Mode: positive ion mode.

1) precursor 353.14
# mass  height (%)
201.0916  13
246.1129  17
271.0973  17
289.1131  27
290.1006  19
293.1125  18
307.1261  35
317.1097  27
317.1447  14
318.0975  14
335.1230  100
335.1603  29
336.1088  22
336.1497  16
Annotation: Reads as metal adduct ion. RT = 2.6 min

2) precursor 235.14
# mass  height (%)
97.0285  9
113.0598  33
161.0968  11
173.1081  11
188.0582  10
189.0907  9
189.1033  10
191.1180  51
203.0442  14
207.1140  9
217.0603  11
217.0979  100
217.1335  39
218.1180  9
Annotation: By mass alone: 113.0598 C6H9O2+, 97.0285 C5H5O2+. No formula scored well. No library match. RT = 2.6 min

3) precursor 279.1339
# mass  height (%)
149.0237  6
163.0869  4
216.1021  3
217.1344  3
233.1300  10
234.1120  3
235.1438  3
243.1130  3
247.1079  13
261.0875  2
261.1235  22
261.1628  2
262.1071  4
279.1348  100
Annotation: No formula scored well. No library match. RT = 2.6 min

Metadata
Source given for the study: environmental samples
Mass spectrometer: Q Exactive
Study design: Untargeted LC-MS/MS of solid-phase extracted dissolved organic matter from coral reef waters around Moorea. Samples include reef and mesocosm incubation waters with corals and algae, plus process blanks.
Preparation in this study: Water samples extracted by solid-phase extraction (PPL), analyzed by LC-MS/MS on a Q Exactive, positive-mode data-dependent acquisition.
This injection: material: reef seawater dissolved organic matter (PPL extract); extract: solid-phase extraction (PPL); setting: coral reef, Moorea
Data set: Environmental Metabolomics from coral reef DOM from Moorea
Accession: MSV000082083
